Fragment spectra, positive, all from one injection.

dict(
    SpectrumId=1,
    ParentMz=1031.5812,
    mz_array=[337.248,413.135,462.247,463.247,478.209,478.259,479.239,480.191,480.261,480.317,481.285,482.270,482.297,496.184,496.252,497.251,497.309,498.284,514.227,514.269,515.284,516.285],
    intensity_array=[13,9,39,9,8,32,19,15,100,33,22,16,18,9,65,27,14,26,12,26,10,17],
    ion=["C19H33N2O3+","","","","","","","","","","","","","","","","","","","","",""]
)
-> Ion formula C52H91N2O14S2+; adduct and structure open. This scan alone may not settle the call. (p = 0.92). It comes off at 257 s.
Chance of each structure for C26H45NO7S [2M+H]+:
Taurocholic acid, CC(CCC(=O)NCCS(=O)(=O)O)C1CCC2C3C(O)CC4CC(O)CCC4(C)C3CC(O)C12C, p=0.17
taurohyocholic acid, CC(CCC(=O)NCCS(=O)(=O)O)C1CCC2C3C(O)C(O)C4CC(O)CCC4(C)C3CCC12C, p=0.05
CC(CCC(=O)NCCS(=O)(=O)O)C1C(O)CC2C3C(O)CC4CC(O)CCC4(C)C3CCC21C, p=0.04
CC(CCC(=O)NCCS(=O)(=O)O)C1CCC2C3C(O)CC4CC(O)CCC4(C)C3C(O)CC12C, p=0.03
CC(CC(O)C(=O)NCCS(=O)(=O)O)C1CCC2C3C(O)CC4CC(O)CCC4(C)C3CCC12C, p=0.03
none of these, p=0.68

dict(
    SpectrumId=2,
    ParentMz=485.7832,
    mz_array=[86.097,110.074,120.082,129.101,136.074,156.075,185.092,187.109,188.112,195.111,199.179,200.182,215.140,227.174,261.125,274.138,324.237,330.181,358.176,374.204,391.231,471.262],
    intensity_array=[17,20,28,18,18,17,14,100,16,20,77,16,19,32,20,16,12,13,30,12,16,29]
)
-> Small ions: 86.097 C5H12N+. Commonly read as 86.097 (leucine or isoleucine immonium), though other structures fit. It comes off at 259 s.

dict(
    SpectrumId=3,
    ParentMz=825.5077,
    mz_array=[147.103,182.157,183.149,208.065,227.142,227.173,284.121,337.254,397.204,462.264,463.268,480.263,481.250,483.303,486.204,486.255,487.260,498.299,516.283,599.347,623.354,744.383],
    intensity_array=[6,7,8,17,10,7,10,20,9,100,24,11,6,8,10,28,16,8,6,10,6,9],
    ion=["","","C10H19N2O+","","C16H19O+","C8H19N8+","","","","","","","","","C21H32N3O10+","C21H36N5O8+","","","","","",""]
)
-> Ion formula probably C39H69N8O11+. This scan alone may not settle the call. (p = 0.74). It comes off at 265 s.

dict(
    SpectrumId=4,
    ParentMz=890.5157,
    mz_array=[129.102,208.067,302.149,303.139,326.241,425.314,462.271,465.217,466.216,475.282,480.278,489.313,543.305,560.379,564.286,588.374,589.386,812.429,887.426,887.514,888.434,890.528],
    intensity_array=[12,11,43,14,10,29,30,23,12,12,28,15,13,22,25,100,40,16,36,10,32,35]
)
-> C47H69N8O9+; most likely C47H68N8O9 as [M+H]+. No structure assigned. What was isolated is the M+1 isotope of that ion. (p = 0.75). It comes off at 282 s.

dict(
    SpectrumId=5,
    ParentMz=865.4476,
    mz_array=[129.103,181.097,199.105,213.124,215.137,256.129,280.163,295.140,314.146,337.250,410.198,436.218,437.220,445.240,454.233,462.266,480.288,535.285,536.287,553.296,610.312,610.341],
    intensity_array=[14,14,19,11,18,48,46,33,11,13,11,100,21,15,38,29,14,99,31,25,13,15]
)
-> Small ions: 129.103 C6H13N2O+. It comes off at 283 s.

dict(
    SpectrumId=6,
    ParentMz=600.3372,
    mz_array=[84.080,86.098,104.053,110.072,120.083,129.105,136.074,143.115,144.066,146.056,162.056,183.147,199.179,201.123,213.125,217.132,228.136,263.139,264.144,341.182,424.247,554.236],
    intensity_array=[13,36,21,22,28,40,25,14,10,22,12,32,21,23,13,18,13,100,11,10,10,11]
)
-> Small ions: 84.080 C5H10N+. It comes off at 285 s.

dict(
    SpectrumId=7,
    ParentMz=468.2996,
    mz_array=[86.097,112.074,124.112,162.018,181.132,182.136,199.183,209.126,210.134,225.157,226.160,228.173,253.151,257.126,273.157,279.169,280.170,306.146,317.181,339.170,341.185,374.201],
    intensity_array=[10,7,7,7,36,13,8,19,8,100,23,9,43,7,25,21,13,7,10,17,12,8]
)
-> Small ions: 124.112 C8H14N+, 86.097 C5H12N+. It comes off at 287 s.

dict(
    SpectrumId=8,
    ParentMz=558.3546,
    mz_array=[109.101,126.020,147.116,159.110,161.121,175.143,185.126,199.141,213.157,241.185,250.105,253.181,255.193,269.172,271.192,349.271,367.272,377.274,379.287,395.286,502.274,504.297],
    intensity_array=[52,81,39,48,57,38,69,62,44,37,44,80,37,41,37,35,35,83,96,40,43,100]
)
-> Small ions: 147.116 C11H15+, 109.101 C8H13+. It comes off at 289 s.

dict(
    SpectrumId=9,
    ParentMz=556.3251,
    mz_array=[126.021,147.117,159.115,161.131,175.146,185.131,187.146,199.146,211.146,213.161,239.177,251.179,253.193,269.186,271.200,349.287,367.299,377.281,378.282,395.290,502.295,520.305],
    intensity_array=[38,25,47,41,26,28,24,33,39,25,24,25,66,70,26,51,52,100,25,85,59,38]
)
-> C29H50NO7S+; most likely C29H49NO7S as [M+H]+. No structure assigned. It comes off at 290 s.

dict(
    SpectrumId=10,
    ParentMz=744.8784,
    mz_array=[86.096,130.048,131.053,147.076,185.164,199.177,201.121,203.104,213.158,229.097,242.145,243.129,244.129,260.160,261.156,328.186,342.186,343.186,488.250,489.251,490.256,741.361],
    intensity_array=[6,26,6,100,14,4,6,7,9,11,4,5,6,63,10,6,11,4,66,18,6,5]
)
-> Small ions: 147.076 C5H11N2O3+, 86.096 C5H12N+. It comes off at 295 s.

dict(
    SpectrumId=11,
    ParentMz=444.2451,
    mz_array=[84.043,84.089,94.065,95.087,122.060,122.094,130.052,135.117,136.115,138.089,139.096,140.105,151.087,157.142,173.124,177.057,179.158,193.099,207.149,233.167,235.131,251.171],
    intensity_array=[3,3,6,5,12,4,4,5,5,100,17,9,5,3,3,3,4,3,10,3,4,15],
    ion=["","","C6H8N+","","C7H8NO+","","","C10H15+","","C6H10N4+•","C6H11N4+","","C8H11N2O+","","","","","","C12H19N2O+","","","C9H23N4O4+"]
)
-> Ion formula probably C19H34N5O7+. The call may need more than this one scan. (p = 0.75). It comes off at 309 s.

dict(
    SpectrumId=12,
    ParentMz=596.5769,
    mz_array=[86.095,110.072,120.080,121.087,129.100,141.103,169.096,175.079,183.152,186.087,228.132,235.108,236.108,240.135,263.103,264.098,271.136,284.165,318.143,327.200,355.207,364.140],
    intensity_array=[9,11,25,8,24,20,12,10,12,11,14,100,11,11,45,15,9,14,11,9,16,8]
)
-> Small ions: 141.103 C7H13N2O+, 120.080 C8H10N+. Commonly read as 120.080 (phenylalanine immonium), though other structures fit. It comes off at 317 s.

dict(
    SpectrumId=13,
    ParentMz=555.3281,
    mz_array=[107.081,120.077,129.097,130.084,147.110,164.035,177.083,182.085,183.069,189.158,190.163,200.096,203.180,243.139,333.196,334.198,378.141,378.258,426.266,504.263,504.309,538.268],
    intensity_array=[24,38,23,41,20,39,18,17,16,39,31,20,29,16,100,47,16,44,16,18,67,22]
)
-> Small ions: 107.081 C3H11N2O2+. It comes off at 336 s.

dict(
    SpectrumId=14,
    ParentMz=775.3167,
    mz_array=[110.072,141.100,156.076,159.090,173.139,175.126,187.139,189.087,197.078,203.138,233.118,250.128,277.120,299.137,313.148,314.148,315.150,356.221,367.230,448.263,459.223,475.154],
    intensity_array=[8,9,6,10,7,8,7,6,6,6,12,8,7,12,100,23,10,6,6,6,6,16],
    ion=["","","C6H10N3O2+","","C7H17N4O+","","","C7H13N2O4+","C5H13N2O6+","C9H19N2O3+","C14H17O3+","C10H20NO6+","C19H17O2+","C17H19N2O3+","","","","C22H30NO3+","C17H35O8+","","",""]
)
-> Ion formula probably C40H47N4O12+. Class: Tetrapyrroles and derivatives. (p = 0.53). It comes off at 344 s.

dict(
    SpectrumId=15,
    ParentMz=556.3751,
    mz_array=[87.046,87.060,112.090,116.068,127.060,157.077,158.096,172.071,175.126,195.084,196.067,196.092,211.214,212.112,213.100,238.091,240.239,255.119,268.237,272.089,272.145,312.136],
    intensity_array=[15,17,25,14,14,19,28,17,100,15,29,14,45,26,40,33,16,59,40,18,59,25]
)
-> Small ions: 172.071 C6H10N3O3+, 158.096 C11H12N+. It comes off at 345 s.

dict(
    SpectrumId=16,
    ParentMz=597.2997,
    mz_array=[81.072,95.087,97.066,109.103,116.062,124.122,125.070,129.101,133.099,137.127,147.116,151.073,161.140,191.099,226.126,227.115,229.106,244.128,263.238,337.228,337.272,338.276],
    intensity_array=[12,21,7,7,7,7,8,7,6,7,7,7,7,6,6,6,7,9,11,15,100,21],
    ion=["","","C6H9O+","","","","","","","","C11H15+","","","","","","C11H17O5+","","","","C21H37O3+",""]
)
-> A weak lead: LPI 18:2, C27H49O12P, [M+H]+. This scan alone may not settle the call. (p = 0.60). It comes off at 365 s.

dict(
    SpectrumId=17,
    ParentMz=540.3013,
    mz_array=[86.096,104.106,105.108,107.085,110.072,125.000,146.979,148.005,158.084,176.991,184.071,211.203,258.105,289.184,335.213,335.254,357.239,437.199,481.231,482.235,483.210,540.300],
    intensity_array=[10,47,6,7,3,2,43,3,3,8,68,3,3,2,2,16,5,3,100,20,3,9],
    ion=["C5H12N+","C5H14NO+","","C8H11+","","","","","","C3H7NaO5P+","","","","","","C19H36NaO3+","","","C23H39NaO7P+","","","C26H48NNaO7P+ precursor"]
)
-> Probably LPC 18:3, C26H48NO7P, as [M+Na]+. (p = 0.88). It comes off at 368 s.

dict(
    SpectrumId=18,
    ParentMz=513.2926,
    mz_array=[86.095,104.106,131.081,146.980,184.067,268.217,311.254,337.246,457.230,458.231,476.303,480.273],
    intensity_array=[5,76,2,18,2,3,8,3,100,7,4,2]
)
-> Mass differences fit C4H8 to 457.230. Small ions: 104.106 C5H14NO+. Commonly read as 104.106 (choline), though other structures fit. It comes off at 376 s.

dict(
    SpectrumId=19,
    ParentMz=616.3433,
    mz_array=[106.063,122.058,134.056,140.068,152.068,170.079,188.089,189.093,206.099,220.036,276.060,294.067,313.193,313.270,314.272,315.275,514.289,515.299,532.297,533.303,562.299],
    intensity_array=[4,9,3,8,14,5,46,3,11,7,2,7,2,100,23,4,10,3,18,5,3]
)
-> Ion formula C27H55NO12P+; adduct and structure open. Some main peaks are unassigned, so the spectrum may be mixed. It comes off at 384 s.

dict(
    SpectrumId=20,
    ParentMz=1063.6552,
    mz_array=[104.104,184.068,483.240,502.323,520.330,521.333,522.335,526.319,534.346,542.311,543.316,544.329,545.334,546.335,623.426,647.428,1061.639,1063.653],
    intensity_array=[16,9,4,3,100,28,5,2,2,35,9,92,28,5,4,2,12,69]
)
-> Ion formula probably C52H100N2NaO14P2+. What was isolated is the M+2 isotope of that ion. It comes off at 387 s.

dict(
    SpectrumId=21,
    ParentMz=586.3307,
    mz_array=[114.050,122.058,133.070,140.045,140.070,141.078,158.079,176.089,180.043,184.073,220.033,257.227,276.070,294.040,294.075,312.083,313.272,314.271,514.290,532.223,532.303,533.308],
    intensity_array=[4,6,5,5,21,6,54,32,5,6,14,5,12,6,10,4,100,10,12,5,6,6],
    ion=["","","","","C7H10NO2+","","","","","C5H15NO4P+","","C19H29+","C10H14NO8+","","","C10H19NO8P+","C19H37O3+","","C26H45NO7P+","","C26H47NO8P+","C23H50O11P+"]
)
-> C26H53NO11P+; most likely C26H52NO11P as [M+H]+. No structure assigned. (p = 0.74). It comes off at 391 s.

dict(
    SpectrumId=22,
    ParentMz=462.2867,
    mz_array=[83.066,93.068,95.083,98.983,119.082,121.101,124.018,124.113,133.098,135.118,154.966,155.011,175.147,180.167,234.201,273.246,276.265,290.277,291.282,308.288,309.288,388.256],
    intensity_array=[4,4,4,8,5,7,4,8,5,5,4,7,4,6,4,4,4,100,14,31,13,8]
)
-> Small ions: 124.113 C8H14N+, 121.101 C9H13+. It comes off at 392 s.

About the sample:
Organism: Mus musculus
MS platform: maXis
This injection: background: antibiotic treated (ampicillin, vancomycin, neomycin, metronidazole); material: jejunum; method: C18 reverse phase, ESI positive, maXis Impact HD; treatment: gavage of Taurocholic acid; extract: methanol-water (7:3); health: healthy
Data set: Antibiotic Mice All Tissue
Keywords: Antibiotics, Bile Acids, Mice tissue
